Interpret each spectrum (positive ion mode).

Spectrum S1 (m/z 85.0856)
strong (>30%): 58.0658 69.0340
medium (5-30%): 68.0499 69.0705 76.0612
No annotation. Retention time: 5.3 min.

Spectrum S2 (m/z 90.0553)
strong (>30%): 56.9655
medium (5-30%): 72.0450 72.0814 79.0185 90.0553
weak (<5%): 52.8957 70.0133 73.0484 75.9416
C3H8NO2+; most likely C3H7NO2 as [M+H]+. No structure assigned. Some main peaks are unassigned, so the spectrum may be mixed. Retention time: 5.3 min.

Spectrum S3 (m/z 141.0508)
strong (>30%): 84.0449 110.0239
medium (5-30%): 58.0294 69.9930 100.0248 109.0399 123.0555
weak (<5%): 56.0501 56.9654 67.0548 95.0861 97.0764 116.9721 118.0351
No confident match or formula. Retention time: 5.4 min.

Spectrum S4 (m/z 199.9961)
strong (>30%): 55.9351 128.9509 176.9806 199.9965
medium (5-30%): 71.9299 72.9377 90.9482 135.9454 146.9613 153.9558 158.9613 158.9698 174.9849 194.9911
Reads as inorganic or metal-containing ion. (p = 0.80). Retention time: 5.4 min.

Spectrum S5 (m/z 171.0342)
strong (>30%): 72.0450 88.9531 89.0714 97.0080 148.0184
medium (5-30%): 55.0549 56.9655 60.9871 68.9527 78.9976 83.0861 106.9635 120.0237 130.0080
Fragments with one fitting formula: 55.0549 C4H7+. Retention time: 5.4 min.

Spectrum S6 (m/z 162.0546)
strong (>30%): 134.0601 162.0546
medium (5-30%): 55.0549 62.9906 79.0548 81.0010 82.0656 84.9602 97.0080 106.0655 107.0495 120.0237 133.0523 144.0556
C9H8NO2+; most likely C9H7NO2 as [M+H]+. No structure assigned. Class: Indoles and derivatives. (p = 0.86). Retention time: 5.4 min.
Candidates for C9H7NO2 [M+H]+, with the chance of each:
5-hydroxy-1H-indole-3-carbaldehyde, O=Cc1c[nH]c2ccc(O)cc12 10%
6-hydroxy-1H-indole-3-carbaldehyde, O=Cc1c[nH]c2cc(O)ccc12 6%
something else 84%
Peaks:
79.0548: C6H7+ (loss of C3HNO2)
106.0655: C7H8N+ (loss of C2O2)
107.0495: C7H7O+ (loss of C2HNO)
134.0601: C8H8NO+ (loss of CO)
162.0546: precursor

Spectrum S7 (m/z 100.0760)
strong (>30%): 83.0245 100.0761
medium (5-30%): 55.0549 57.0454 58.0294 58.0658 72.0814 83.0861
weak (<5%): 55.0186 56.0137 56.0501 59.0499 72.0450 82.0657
Best ion formula, uncertain: C5H10NO+. Retention time: 5.4 min.

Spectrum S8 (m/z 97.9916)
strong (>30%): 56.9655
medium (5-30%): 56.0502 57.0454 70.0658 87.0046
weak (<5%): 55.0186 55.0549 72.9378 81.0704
No annotation. Retention time: 5.4 min.

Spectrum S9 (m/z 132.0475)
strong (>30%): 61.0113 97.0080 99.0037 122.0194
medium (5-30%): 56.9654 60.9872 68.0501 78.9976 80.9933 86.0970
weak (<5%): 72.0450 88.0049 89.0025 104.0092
Best ion formula, uncertain: C5H10NOS+. Some main peaks are unassigned, so the spectrum may be mixed. Retention time: 5.4 min.

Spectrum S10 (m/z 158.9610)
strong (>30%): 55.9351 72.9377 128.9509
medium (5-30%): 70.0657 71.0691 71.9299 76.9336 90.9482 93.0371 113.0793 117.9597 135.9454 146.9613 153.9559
Reads as inorganic or metal-containing ion. (p = 0.80). Retention time: 5.5 min.

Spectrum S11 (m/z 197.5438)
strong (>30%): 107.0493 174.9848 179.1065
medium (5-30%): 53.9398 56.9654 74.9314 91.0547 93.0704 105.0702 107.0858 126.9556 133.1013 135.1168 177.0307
Unknown. Retention time: 5.5 min.

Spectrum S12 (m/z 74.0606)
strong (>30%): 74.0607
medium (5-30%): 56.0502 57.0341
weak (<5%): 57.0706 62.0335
Best ion formula, uncertain: C3H8NO+. (p = 0.89). Retention time: 5.5 min.
Candidates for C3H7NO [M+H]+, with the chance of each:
2-aminoprop-2-en-1-ol, C=C(N)CO 15%
N-Methylacetamide, CNC(C)=O 11%
Propanamide, CCC(N)=O 9%
3-aminoprop-2-en-1-ol, NC=CCO 8%
Aminoacetone, CC(=O)CN 7%
something else 50%
Peaks:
56.0502: C3H6N+ (loss of H2O)
57.0341: C3H5O+ (loss of NH3)
74.0607: precursor

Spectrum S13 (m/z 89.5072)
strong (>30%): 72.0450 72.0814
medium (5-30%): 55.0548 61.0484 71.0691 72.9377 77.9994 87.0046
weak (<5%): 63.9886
No confident match or formula. Retention time: 5.5 min.

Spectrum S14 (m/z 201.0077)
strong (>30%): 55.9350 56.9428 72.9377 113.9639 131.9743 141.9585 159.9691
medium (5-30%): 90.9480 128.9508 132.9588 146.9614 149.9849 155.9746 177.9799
Reads as inorganic or metal-containing ion. (p = 0.80). Retention time: 5.5 min.

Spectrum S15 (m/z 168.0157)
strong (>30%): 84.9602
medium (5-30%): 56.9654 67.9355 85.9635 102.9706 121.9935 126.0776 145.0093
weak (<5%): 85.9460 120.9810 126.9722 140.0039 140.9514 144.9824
Reads as inorganic or metal-containing ion. (p = 0.80). Retention time: 5.5 min.

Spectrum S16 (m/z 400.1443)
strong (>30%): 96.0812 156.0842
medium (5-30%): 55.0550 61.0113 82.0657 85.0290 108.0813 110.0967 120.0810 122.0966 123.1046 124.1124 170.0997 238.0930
C15H30NO7S2+; most likely C15H29NO7S2 as [M+H]+. No structure assigned. (p = 0.79). Retention time: 5.5 min.
Candidates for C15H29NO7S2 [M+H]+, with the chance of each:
C[S+]([O-])CCCCCCCC(=NO)SC1OC(CO)C(O)C(O)C1O (in silico) 14%
something else 86%
Peaks:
55.0550: C4H7+
61.0113: C2H5S+
82.0657: C5H8N+
85.0290: C4H5O2+
96.0812: C6H10N+
108.0813: C7H10N+
110.0967: C7H12N+
120.0810: C8H10N+
122.0966: C8H12N+
124.1124: C8H14N+
156.0842: C8H14NS+
170.0997: C9H16NS+

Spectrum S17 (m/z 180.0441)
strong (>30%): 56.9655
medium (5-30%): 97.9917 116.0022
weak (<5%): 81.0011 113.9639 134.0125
Probably not a sample metabolite as such: calcium adduct ion, CaC6H10N3O+. (p = 0.90). Retention time: 5.5 min.

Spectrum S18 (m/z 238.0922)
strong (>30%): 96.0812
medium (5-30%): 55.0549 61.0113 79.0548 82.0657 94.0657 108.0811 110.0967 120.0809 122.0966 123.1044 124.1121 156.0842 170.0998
Tentative formulas, best first: C9H20NO2S2+ 0.76; C8H16NO7+ 0.17. If right, neutral C9H19NO2S2, [M+H]+. Under C9H20NO2S2+: assigned ions: 170.0998 C9H16NS+, 156.0842 C8H14NS+, 124.1121 C8H14N+, 122.0966 C8H12N+, 120.0809 C8H10N+, 110.0967 C7H12N+, 108.0811 C7H10N+, 96.0812 C6H10N+, 94.0657 C6H8N+, 82.0657 C5H8N+, 79.0548 C6H7+, 61.0113 C2H5S+, 55.0549 C4H7+. Retention time: 5.5 min.

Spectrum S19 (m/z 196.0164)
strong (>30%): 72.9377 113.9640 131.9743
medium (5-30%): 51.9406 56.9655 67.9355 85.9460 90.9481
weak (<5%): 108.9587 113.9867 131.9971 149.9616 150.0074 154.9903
Reads as inorganic or metal-containing ion. (p = 0.80). Retention time: 5.6 min.

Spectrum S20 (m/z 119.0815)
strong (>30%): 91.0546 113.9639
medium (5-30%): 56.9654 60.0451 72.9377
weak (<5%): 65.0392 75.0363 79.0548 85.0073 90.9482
Best ion formula, uncertain: C4H11N2O2+. Some main peaks are unassigned, so the spectrum may be mixed. Retention time: 5.6 min.

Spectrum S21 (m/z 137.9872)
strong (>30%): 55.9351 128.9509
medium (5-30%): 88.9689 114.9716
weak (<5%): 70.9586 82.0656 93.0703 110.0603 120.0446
Reads as inorganic or metal-containing ion. (p = 0.80). Retention time: 5.6 min.

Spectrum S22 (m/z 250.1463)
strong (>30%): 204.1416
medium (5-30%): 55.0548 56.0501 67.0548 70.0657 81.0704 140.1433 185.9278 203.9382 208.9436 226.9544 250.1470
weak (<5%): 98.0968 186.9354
C11H24NO3S+; most likely C11H23NO3S as [M+H]+. No structure assigned. (p = 0.81). Retention time: 5.6 min.
Candidates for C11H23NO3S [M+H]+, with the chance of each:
(9-amino-9-carboxynonyl)-methyl-oxidosulfanium, C[S+]([O-])CCCCCCCCC(N)C(=O)O 54%
something else 46%
Peaks:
55.0548: C4H7+
56.0501: C3H6N+
67.0548: C5H7+
70.0657: C4H8N+
81.0704: C6H9+
140.1433: C9H18N+
204.1416: C10H22NOS+ (loss of CH2O2)
250.1470: precursor

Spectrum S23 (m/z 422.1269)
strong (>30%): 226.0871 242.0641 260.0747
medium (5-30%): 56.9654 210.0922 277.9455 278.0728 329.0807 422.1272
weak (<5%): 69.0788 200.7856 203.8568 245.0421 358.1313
C15H29NNaO7S2+; most likely C15H29NO7S2 as [M+Na]+. No structure assigned. Another ion of the same compound would help confirm this. (p = 0.74). Retention time: 5.6 min.
Peaks:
358.1313: C14H25NNaO6S+ (loss of CH4OS)
422.1272: precursor

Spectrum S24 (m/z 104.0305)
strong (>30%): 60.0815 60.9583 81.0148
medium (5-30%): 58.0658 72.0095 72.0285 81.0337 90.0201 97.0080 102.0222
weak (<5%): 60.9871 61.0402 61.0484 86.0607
Unknown. Retention time: 5.6 min.

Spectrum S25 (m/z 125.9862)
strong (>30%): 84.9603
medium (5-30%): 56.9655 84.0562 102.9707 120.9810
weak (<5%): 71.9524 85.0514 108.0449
Probably not a sample metabolite as such: calcium adduct ion, CaC3H4NO2+. (p = 0.65). Retention time: 5.6 min.

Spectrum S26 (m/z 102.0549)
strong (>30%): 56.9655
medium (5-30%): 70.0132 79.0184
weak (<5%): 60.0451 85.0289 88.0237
Best ion formula, uncertain: C4H8NO2+. Some main peaks are unassigned, so the spectrum may be mixed. Retention time: 5.6 min.

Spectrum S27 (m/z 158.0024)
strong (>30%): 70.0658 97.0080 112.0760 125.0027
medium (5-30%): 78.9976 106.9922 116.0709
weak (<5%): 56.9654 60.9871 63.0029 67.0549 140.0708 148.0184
No confident match or formula. Retention time: 5.6 min.

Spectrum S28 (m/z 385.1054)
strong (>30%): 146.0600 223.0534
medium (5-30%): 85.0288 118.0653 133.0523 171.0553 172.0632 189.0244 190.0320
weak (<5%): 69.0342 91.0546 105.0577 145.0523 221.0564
[M+H]+ of C16H20N2O7S; a weak lead is OCC1OC(SC(Cc2c[nH]c3cccc(O)c23)=NO)C(O)C(O)C1O or something close to it. Class: Organooxygen compounds. (p = 0.52). Retention time: 5.7 min.
Candidates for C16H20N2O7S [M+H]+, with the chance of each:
OCC1OC(SC(Cc2c[nH]c3cccc(O)c23)=NO)C(O)C(O)C1O 41%
OCC1OC(SC(Cc2c[nH]c3ccc(O)cc23)=NO)C(O)C(O)C1O (in silico) 6%
something else 53%
Peaks:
69.0342: C4H5O+
85.0288: C4H5O2+
118.0653: C8H8N+
133.0523: C8H7NO+•
146.0600: C9H8NO+
171.0553: C10H7N2O+
189.0244: C10H7NOS+•
190.0320: C10H8NOS+
223.0534: C10H11N2O2S+

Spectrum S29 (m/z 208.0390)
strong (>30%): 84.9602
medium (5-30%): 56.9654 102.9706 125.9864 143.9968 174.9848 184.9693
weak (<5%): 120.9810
Reads as inorganic or metal-containing ion. (p = 0.80). Retention time: 5.7 min.

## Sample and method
Organism or sample type: Arabidopsis thaliana
Acquired on: Q Exactive
Study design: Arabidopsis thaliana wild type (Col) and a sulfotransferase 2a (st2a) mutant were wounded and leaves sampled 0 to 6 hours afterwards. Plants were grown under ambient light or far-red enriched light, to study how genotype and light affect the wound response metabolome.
This injection: genotype: wild type (Col); method: C18 reverse phase, positive ESI, Q Exactive; setting: ambient light; treatment: wounding; material: leaves; time: 6 h after wounding; extract: methanol-water (1:1)
Data set: Athaliana WT mutant 0-6h positive mode
